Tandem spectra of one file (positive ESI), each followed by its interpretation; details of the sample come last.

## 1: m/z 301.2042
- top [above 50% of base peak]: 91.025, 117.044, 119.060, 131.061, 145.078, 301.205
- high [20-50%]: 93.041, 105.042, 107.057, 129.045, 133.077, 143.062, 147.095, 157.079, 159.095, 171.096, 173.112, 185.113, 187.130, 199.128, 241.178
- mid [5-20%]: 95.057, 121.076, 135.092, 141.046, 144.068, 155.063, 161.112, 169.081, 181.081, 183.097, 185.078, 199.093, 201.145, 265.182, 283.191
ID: Mass differences fit H2O to 283.191, 2 H2O to 265.182. No confident formula. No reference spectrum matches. RT = 4.7 min

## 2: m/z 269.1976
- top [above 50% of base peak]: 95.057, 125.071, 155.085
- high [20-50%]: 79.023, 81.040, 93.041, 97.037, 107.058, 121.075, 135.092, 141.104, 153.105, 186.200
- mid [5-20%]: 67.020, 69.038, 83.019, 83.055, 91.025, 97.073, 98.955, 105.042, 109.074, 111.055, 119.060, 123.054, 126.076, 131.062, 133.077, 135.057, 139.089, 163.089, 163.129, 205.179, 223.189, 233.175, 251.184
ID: Mass differences fit CH2O2 to 223.189, CH2O2 + H2O to 205.179. Fragments with one fitting formula: 111.055 C5H7N2O+. No confident formula. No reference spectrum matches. RT = 4.9 min

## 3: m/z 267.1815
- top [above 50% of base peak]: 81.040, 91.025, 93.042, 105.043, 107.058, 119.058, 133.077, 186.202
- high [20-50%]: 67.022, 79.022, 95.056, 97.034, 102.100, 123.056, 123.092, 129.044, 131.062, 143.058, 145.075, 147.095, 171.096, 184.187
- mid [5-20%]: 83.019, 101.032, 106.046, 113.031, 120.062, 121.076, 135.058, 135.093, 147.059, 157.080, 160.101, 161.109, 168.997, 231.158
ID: Mass differences fit 2 H2O to 231.158. Fragments with one fitting formula: 123.092 C7H11N2+. No confident formula. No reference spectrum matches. RT = 4.6 min

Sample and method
Study organism: Rivulariaceae
Acquired on: maXis
Sample metadata: method: C18 reversed phase LC-MS/MS, maXis Q-TOF, ESI
Study: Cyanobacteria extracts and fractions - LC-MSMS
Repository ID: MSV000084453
